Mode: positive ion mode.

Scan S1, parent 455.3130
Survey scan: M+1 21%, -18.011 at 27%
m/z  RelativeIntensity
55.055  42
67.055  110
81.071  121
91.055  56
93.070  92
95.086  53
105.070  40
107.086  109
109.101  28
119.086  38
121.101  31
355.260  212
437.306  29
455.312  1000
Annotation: Neutral losses: H2O to 437.306. Small ions: 121.101 C9H13+, 119.086 C9H11+, 107.086 C8H11+, 105.070 C8H9+, 95.086 C7H11+, 93.070 C7H9+, 91.055 C7H7+, 81.071 C6H9+, 67.055 C5H7+. Often a marker: 91.055 (benzyl or tropylium); isomers are possible. RT 613 s. CE 60.

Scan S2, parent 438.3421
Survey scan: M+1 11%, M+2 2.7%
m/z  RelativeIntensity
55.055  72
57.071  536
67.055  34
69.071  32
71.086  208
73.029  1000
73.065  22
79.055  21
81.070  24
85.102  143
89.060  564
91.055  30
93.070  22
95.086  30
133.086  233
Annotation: Ion C22H48NO7+, likely [M+NH4]+ of C22H44O7; structure open. RT 623 s. CE 60.
Annotated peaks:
  55.055: C4H7+
  57.071: C4H9+
  71.086: C5H11+
  73.029: C3H5O2+
  85.102: C6H13+
  89.060: C4H9O2+
  133.086: C6H13O3+

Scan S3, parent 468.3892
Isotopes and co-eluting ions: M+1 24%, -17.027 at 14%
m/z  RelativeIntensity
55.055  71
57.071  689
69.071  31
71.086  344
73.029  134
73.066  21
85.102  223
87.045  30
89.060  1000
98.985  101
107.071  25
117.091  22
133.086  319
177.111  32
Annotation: Tentatively Hexaethylene glycol monododecyl ether, CCCCCCCCCCCCOCCOCCOCCOCCOCCOCCO or a related isomer (C24H50O7, [M+NH4]+). RT 606 s. CE 60.
Annotated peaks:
  55.055: C4H7+
  57.071: C4H9+
  71.086: C5H11+
  73.029: C3H5O2+
  85.102: C6H13+
Ranked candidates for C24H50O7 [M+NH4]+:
  Hexaethylene glycol monododecyl ether, CCCCCCCCCCCCOCCOCCOCCOCCOCCOCCO (0.54)
  other (0.46)

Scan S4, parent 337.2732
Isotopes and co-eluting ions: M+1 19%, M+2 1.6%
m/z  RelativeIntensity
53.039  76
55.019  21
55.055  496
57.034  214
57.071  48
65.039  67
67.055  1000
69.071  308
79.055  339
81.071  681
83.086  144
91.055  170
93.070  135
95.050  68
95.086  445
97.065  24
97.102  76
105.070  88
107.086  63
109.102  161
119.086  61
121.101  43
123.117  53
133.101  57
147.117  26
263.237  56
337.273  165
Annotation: A weak lead: MG 18:2, C21H38O4, [M+H-H2O]+. RT 608 s. CE 60.
Annotated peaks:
  53.039: C4H5+
  55.055: C4H7+
  57.034: C3H5O+
  57.071: C4H9+
  65.039: C5H5+
  67.055: C5H7+
  69.071: C5H9+
  79.055: C6H7+
  81.071: C6H9+
  83.086: C6H11+
  91.055: C7H7+
  93.070: C7H9+
  95.050: C6H7O+
  95.086: C7H11+
  97.102: C7H13+
  105.070: C8H9+
  107.086: C8H11+
  109.102: C8H13+
  119.086: C9H11+
  121.101: C9H13+
  123.117: C9H15+
  133.101: C10H13+
  263.237: C18H31O+
  337.273: C21H37O3+ precursor

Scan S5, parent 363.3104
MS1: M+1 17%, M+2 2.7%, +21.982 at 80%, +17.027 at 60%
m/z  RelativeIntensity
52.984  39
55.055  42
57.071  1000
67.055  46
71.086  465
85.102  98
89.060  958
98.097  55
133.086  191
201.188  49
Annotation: Likely 3,6,9,12-Tetraoxatetracosan-1-ol, CCCCCCCCCCCCOCCOCCOCCOCCO or a close isomer (C20H42O5, [M+H]+). RT 611 s. CE 60.
Annotated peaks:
  55.055: C4H7+
  57.071: C4H9+
  67.055: C5H7+
  71.086: C5H11+
  85.102: C6H13+
Ranked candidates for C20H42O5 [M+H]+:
  3,6,9,12-Tetraoxatetracosan-1-ol, CCCCCCCCCCCCOCCOCCOCCOCCO (0.89)
  other (0.11)

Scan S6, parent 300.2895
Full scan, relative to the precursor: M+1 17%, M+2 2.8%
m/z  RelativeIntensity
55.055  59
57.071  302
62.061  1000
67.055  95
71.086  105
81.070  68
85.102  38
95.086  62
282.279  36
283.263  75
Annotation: Likely Palmitoylethanolamide, CCCCCCCCCCCCCCCC(=O)NCCO or a close isomer (C18H37NO2, [M+H]+). RT 606 s. CE 60.
Annotated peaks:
  55.055: C4H7+
  57.071: C4H9+
  62.061: C2H8NO+
  67.055: C5H7+
  71.086: C5H11+
  81.070: C6H9+
  95.086: C7H11+
Ranked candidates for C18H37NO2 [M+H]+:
  Palmitoylethanolamide, CCCCCCCCCCCCCCCC(=O)NCCO (0.88)
  other (0.12)

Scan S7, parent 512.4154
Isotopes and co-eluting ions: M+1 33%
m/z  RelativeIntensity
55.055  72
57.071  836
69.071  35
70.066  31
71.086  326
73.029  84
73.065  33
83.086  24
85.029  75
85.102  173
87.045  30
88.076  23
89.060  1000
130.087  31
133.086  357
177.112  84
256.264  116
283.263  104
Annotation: Tentatively Dodecylheptaglycol, CCCCCCCCCCCCOCCOCCOCCOCCOCCOCCOCCO or a related isomer (C26H54O8, [M+NH4]+). RT 604 s. CE 60.
Annotated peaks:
  55.055: C4H7+
  57.071: C4H9+
  71.086: C5H11+
  73.029: C3H5O2+
  85.029: C4H5O2+
  85.102: C6H13+
  89.060: C4H9O2+
  133.086: C6H13O3+
  177.112: C8H17O4+
Ranked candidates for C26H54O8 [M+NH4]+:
  Dodecylheptaglycol, CCCCCCCCCCCCOCCOCCOCCOCCOCCOCCOCCO (0.52)
  other (0.48)

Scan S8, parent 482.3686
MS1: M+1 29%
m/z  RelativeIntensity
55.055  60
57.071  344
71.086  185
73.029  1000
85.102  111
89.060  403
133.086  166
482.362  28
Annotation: Tentative composition C24H52NO8+. RT 615 s. CE 60.
Annotated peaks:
  55.055: C4H7+
  57.071: C4H9+
  71.086: C5H11+
  73.029: C3H5O2+
  85.102: C6H13+
  89.060: C4H9O2+
  133.086: C6H13O3+

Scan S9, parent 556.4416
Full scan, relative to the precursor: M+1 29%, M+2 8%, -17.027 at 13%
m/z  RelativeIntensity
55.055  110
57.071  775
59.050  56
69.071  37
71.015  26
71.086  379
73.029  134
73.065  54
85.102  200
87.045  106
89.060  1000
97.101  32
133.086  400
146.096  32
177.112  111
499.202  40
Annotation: Likely Octaethylene glycol monododecyl ether, CCCCCCCCCCCCOCCOCCOCCOCCOCCOCCOCCOCCO or a close isomer (C28H58O9, [M+NH4]+). RT 600 s. CE 60.
Annotated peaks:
  55.055: C4H7+
  57.071: C4H9+
  59.050: C3H7O+
  71.086: C5H11+
  73.029: C3H5O2+
  73.065: C4H9O+
  85.102: C6H13+
  87.045: C4H7O2+
  89.060: C4H9O2+
  133.086: C6H13O3+
  177.112: C8H17O4+
Ranked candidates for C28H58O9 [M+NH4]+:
  Octaethylene glycol monododecyl ether, CCCCCCCCCCCCOCCOCCOCCOCCOCCOCCOCCOCCO (0.74)
  other (0.26)

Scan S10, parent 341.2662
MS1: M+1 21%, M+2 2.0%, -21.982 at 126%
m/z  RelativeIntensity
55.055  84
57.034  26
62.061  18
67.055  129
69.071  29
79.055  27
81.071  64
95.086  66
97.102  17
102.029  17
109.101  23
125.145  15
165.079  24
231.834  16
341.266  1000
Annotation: Likely Triethylene Glycol Monododecyl Ether, CCCCCCCCCCCCOCCOCCOCCO or a close isomer (C18H38O4, [M+Na]+). This ion alone may not settle the call. RT 611 s. CE 60.
Annotated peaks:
  55.055: C4H7+
  57.034: C3H5O+
  67.055: C5H7+
  69.071: C5H9+
  79.055: C6H7+
  81.071: C6H9+
  95.086: C7H11+
  97.102: C7H13+
  109.101: C8H13+
  341.266: C18H38NaO4+ precursor

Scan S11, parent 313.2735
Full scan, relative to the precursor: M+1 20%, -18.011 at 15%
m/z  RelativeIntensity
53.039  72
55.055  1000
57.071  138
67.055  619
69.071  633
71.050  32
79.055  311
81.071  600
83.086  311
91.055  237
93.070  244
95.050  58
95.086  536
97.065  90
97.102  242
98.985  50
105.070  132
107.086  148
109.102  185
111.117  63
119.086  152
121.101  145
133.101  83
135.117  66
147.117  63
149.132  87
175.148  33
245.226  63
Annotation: A weak lead: FA 18:1;O methyl ester, C19H36O3, [M+H]+. RT 619 s. CE 60.
Annotated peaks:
  53.039: C4H5+
  55.055: C4H7+
  57.071: C4H9+
  67.055: C5H7+
  69.071: C5H9+
  79.055: C6H7+
  81.071: C6H9+
  83.086: C6H11+
  91.055: C7H7+
  93.070: C7H9+
  95.050: C6H7O+
  95.086: C7H11+
  97.065: C6H9O+
  97.102: C7H13+
  105.070: C8H9+
  107.086: C8H11+
  109.102: C8H13+
  111.117: C8H15+
  119.086: C9H11+
  121.101: C9H13+
  133.101: C10H13+
  135.117: C10H15+
  147.117: C11H15+
  149.132: C11H17+

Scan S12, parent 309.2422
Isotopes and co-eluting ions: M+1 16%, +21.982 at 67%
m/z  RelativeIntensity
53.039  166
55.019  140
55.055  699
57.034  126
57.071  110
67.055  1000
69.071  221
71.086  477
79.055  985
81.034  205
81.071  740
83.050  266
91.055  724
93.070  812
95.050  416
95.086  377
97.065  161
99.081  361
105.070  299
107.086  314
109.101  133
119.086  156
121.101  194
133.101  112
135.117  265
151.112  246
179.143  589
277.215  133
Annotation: A weak lead: FA 18:3;O methyl ester, C19H32O3, [M+H]+. RT 619 s. CE 60.
Annotated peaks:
  53.039: C4H5+
  55.019: C3H3O+
  55.055: C4H7+
  57.034: C3H5O+
  57.071: C4H9+
  67.055: C5H7+
  69.071: C5H9+
  71.086: C5H11+
  79.055: C6H7+
  81.034: C5H5O+
  81.071: C6H9+
  83.050: C5H7O+
  91.055: C7H7+
  93.070: C7H9+
  95.050: C6H7O+
  95.086: C7H11+
  97.065: C6H9O+
  99.081: C6H11O+
  105.070: C8H9+
  107.086: C8H11+
  109.101: C8H13+
  119.086: C9H11+
  121.101: C9H13+
  133.101: C10H13+
  135.117: C10H15+
  151.112: C10H15O+
  179.143: C12H19O+

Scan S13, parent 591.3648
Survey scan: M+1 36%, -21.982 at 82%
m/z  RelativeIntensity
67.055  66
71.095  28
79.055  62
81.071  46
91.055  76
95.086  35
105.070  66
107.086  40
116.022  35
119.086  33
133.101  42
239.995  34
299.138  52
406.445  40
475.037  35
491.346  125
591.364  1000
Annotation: Small ions: 119.086 C9H11+, 107.086 C8H11+, 105.070 C8H9+, 95.086 C7H11+, 91.055 C7H7+, 81.071 C6H9+, 79.055 C6H7+. Often a marker: 91.055 (benzyl or tropylium); isomers are possible. RT 606 s. CE 60.

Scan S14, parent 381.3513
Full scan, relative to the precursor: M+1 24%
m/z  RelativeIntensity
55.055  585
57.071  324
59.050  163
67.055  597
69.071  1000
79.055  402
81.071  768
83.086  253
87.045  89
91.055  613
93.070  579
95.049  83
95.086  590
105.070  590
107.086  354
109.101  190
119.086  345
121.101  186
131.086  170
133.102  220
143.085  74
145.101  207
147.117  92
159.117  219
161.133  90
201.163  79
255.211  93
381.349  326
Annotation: Tentative composition C28H45+. RT 621 s. CE 60.
Annotated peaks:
  55.055: C4H7+
  57.071: C4H9+
  67.055: C5H7+
  69.071: C5H9+
  79.055: C6H7+
  81.071: C6H9+
  83.086: C6H11+
  91.055: C7H7+
  93.070: C7H9+
  95.086: C7H11+
  105.070: C8H9+
  107.086: C8H11+
  109.101: C8H13+
  119.086: C9H11+
  121.101: C9H13+
  131.086: C10H11+
  133.102: C10H13+
  145.101: C11H13+
  147.117: C11H15+
  159.117: C12H15+
  161.133: C12H17+
  381.349: C28H45+ precursor

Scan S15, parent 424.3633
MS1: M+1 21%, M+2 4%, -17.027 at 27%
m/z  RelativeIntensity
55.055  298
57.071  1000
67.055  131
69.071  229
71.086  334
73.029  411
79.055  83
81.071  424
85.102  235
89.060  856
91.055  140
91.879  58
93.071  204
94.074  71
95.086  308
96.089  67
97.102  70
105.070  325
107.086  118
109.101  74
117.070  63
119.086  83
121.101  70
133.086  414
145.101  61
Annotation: Tentatively Laureth-5, CCCCCCCCCCCCOCCOCCOCCOCCOCCO or a related isomer (C22H46O6, [M+NH4]+). RT 613 s. CE 60.
Annotated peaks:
  55.055: C4H7+
  57.071: C4H9+
  67.055: C5H7+
  69.071: C5H9+
  71.086: C5H11+
  73.029: C3H5O2+
  79.055: C6H7+
  81.071: C6H9+
  85.102: C6H13+
  91.055: C7H7+
  93.071: C7H9+
  95.086: C7H11+
  97.102: C7H13+
  105.070: C8H9+
  107.086: C8H11+
  109.101: C8H13+
  117.070: C9H9+
  119.086: C9H11+
  121.101: C9H13+
  145.101: C11H13+
Ranked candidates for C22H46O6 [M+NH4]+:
  Laureth-5, CCCCCCCCCCCCOCCOCCOCCOCCOCCO (0.47)
  other (0.53)

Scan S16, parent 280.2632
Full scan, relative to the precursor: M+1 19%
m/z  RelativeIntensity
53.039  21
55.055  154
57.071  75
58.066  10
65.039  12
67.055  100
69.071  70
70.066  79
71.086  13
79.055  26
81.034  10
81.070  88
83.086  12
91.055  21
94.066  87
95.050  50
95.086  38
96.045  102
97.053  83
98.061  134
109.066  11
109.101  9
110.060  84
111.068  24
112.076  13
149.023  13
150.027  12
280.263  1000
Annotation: Ion C18H34NO+, likely [M+H]+ of C18H33NO; structure open. RT 597 s. CE 60.
Annotated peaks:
  53.039: C4H5+
  55.055: C4H7+
  57.071: C4H9+
  58.066: C3H8N+
  65.039: C5H5+
  67.055: C5H7+
  69.071: C5H9+
  70.066: C4H8N+
  71.086: C5H11+
  79.055: C6H7+
  81.034: C5H5O+
  81.070: C6H9+
  83.086: C6H11+
  91.055: C7H7+
  94.066: C6H8N+
  95.050: C6H7O+
  95.086: C7H11+
  96.045: C5H6NO+
  98.061: C5H8NO+
  109.066: C7H9O+
  109.101: C8H13+
  110.060: C6H8NO+
  112.076: C6H10NO+
  280.263: C18H34NO+ precursor

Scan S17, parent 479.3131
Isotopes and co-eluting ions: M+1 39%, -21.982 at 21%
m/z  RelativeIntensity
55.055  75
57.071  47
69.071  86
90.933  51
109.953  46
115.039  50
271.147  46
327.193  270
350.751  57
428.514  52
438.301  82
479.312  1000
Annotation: Small ions: 115.039 C5H7O3+, 69.071 C5H9+. RT 613 s. CE 60.

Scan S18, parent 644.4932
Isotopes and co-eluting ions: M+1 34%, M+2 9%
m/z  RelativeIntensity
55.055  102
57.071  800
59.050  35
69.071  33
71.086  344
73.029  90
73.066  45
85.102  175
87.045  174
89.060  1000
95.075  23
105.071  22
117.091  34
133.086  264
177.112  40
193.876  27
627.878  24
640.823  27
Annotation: Tentatively CCCCCCCCCCCCOCCOCCOCCOCCOCCOCCOCCOCCOCCOCCO or a related isomer (C32H66O11, [M+NH4]+). RT 595 s. CE 60.
Annotated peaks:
  55.055: C4H7+
  57.071: C4H9+
  71.086: C5H11+
  73.029: C3H5O2+
  73.066: C4H9O+
  85.102: C6H13+
  87.045: C4H7O2+
  89.060: C4H9O2+
  133.086: C6H13O3+
Ranked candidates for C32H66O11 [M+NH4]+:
  CCCCCCCCCCCCOCCOCCOCCOCCOCCOCCOCCOCCOCCOCCO (0.52)
  other (0.48)

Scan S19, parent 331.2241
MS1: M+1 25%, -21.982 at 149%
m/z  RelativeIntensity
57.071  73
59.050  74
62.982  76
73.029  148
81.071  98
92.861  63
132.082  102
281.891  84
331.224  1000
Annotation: A weak lead: FA 18:3;O methyl ester, C19H32O3, [M+Na]+. This ion alone may not settle the call. RT 619 s. CE 60.
Annotated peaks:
  57.071: C4H9+
  59.050: C3H7O+
  73.029: C3H5O2+
  81.071: C6H9+
  331.224: C19H32NaO3+ precursor

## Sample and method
Sample origin: Rattus norvegicus
MS platform: Thermo Q Exactive Orbitrap
Preparation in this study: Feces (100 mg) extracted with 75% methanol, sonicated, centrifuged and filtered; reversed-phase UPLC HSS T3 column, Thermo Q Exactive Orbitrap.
Time: 2 weeks
Material: feces
Health: CCl4-induced liver fibrosis
Dose: 100 mg/kg body weight
This injection: sample source: Sily
Dataset: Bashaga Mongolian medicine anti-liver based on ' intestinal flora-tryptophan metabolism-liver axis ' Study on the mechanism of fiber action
